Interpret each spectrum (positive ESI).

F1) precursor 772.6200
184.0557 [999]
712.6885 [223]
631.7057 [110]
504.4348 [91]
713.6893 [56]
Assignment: Ion formula probably C44H87NO7P+. A better scan would help confirm this. Some main peaks are unassigned, so the spectrum may be mixed. RT = 22.8 min

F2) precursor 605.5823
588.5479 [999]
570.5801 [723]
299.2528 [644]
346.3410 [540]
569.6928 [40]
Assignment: Likely inorganic or metal-containing ion. A better scan would help confirm this. (p = 0.78). RT = 22.7 min

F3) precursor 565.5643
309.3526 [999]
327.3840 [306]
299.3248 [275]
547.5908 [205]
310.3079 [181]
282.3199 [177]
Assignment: Composition C36H73N2O2+; not identified further. A better scan would help confirm this. RT = 22.9 min

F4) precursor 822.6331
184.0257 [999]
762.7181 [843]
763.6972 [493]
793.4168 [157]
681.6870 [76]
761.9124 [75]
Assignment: Ion formula probably C48H89NO7P+. A better scan would help confirm this. Some main peaks are unassigned, so the spectrum may be mixed. RT = 22.4 min

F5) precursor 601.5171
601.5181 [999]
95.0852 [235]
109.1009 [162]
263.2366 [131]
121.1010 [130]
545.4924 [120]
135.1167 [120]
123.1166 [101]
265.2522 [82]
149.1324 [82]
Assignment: Ion formula probably C39H69O4+. (p = 0.85). RT = 22.5 min

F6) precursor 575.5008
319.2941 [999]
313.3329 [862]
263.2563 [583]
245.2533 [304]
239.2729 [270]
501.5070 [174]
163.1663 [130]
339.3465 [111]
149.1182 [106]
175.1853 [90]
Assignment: Ion formula probably C37H67O4+. A better scan would help confirm this. Some main peaks are unassigned, so the spectrum may be mixed. RT = 22.4 min

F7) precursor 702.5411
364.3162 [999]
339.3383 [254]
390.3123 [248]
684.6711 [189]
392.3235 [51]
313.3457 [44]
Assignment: Ion formula probably C39H77NO7P+. A better scan would help confirm this. RT = 21.8 min

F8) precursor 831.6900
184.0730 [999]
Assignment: C47H96N2O7P+; most likely C47H95N2O7P as [M+H]+. No structure assigned. (p = 0.85). RT = 22.6 min

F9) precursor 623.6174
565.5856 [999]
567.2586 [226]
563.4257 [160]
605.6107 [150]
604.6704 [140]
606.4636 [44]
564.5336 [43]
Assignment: Likely inorganic or metal-containing ion. A better scan would help confirm this. (p = 0.78). RT = 22.9 min

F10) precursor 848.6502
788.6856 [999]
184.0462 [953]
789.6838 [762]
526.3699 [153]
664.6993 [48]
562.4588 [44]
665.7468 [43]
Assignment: Ion formula probably C50H91NO7P+. A better scan would help confirm this. RT = 22.8 min

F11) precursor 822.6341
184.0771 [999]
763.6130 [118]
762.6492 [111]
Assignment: Composition C48H89NO7P+; not identified further. RT = 22.0 min

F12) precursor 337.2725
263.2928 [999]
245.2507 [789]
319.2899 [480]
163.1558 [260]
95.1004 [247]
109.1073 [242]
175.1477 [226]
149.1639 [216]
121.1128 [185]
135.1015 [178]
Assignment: Ion formula probably C21H37O3+. Some main peaks are unassigned, so the spectrum may be mixed. RT = 22.6 min

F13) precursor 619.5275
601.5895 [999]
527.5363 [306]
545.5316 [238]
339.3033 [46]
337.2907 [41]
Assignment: Ion formula probably C39H71O5+. A better scan would help confirm this. Some main peaks are unassigned, so the spectrum may be mixed. RT = 22.6 min

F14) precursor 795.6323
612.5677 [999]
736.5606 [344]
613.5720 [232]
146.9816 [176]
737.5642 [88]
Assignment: Precursor loses C3H9N to 736.5606. C44H89N2NaO6P+; most likely C44H89N2O6P as [M+Na]+. No structure assigned. Likely class: Sphingolipids. (p = 0.78). RT = 22.7 min

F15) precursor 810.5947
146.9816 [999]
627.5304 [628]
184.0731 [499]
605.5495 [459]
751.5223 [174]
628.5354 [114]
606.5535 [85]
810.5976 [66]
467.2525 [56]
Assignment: Precursor loses C3H9N to 751.5223. Composition C44H86NNaO8P+; not identified further. A better scan would help confirm this. (p = 0.92). RT = 22.0 min

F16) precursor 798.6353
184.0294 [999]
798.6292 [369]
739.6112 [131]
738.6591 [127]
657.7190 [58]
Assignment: Ion formula probably C46H89NO7P+. A better scan would help confirm this. RT = 22.5 min

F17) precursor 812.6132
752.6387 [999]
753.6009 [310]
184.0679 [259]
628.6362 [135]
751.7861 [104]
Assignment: Ion formula probably C46H87NO8P+. A better scan would help confirm this. RT = 22.0 min

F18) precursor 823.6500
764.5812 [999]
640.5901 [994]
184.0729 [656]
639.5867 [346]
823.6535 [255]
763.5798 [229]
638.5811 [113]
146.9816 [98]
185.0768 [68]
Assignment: Ion formula probably C46H91N2NaO6P+. The selected precursor is its M+2 isotope peak. (p = 0.50). RT = 22.9 min

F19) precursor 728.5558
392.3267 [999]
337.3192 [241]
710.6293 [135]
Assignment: Ion formula probably C41H79NO7P+. Likely class: Glycerophospholipids. (p = 0.82). RT = 22.1 min

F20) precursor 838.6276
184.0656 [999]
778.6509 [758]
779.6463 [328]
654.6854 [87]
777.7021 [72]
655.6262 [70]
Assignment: Ion formula probably C48H89NO8P+. RT = 22.2 min

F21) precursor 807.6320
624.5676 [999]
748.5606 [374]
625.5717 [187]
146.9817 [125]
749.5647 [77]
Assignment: Precursor loses C3H9N to 748.5606. Tentatively the lipid SM 40:2;O2 (C45H89N2O6P, [M+Na]+). (p = 0.50). RT = 22.3 min

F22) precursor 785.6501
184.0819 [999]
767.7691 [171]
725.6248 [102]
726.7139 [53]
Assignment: Ion formula probably C45H90N2O6P+. A better scan would help confirm this. RT = 22.0 min

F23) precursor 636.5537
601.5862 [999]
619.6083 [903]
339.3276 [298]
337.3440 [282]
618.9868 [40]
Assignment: Ion formula probably C39H74NO5+. A better scan would help confirm this. Some main peaks are unassigned, so the spectrum may be mixed. RT = 22.5 min

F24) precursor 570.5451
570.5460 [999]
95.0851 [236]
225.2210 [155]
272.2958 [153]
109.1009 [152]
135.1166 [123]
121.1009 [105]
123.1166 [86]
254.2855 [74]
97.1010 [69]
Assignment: Small ions: 135.1166 C10H15+, 123.1166 C9H15+, 121.1009 C9H13+, 109.1009 C8H13+, 97.1010 C7H13+, 95.0851 C7H11+. No confident formula. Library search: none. RT = 22.7 min

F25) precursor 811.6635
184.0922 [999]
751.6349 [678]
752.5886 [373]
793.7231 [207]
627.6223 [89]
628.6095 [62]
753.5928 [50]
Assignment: Precursor loses C3H9N to 752.5886. Composition C47H92N2O6P+; not identified further. A better scan would help confirm this. Some main peaks are unassigned, so the spectrum may be mixed. RT = 22.2 min

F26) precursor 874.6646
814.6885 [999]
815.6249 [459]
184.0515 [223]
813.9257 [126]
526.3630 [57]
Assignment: Ion formula probably C52H93NO7P+. A better scan would help confirm this. RT = 22.9 min

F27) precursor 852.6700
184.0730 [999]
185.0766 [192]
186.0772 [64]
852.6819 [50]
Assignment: Probably PC O-42:5, C50H92NO7P, as [M+H]+. The selected precursor is its M+2 isotope peak. (p = 0.73). RT = 23.0 min

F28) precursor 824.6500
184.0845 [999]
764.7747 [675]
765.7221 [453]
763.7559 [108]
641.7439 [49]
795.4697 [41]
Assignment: Ion formula probably C48H91NO7P+. A better scan would help confirm this. Some main peaks are unassigned, so the spectrum may be mixed. RT = 22.7 min

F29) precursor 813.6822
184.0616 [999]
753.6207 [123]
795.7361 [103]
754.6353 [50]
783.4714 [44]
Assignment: Ion formula probably C47H94N2O6P+. A better scan would help confirm this. RT = 22.7 min

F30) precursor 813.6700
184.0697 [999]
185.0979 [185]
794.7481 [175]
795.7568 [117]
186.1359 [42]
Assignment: Ion formula probably C47H92N2O6P+. The selected precursor is its M+2 isotope peak. RT = 22.3 min

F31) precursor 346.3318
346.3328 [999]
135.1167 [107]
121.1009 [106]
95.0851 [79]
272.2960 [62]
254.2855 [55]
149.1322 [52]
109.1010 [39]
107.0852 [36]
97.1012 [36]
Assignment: Small ions: 135.1167 C10H15+, 121.1009 C9H13+, 109.1010 C8H13+, 107.0852 C8H11+, 97.1012 C7H13+, 95.0851 C7H11+. Formula candidates: C20H44NO3+ 0.22. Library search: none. RT = 22.8 min

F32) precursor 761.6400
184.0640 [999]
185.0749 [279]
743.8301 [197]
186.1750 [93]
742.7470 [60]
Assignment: Ion formula probably C43H88N2O6P+. The selected precursor is its M+2 isotope peak. (p = 0.55). RT = 22.1 min

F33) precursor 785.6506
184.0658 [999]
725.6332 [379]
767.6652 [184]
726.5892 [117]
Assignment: Precursor loses C2H4O2 to 725.6332. Ion formula probably C45H90N2O6P+. A better scan would help confirm this. RT = 22.6 min

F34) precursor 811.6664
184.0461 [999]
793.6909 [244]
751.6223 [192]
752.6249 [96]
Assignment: Composition C47H92N2O6P+; not identified further. A better scan would help confirm this. RT = 22.6 min

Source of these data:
MS platform: LTQ Velos ETD
Run type: pooled QC
Method: LC-MS/MS lipidomics, positive mode
Project: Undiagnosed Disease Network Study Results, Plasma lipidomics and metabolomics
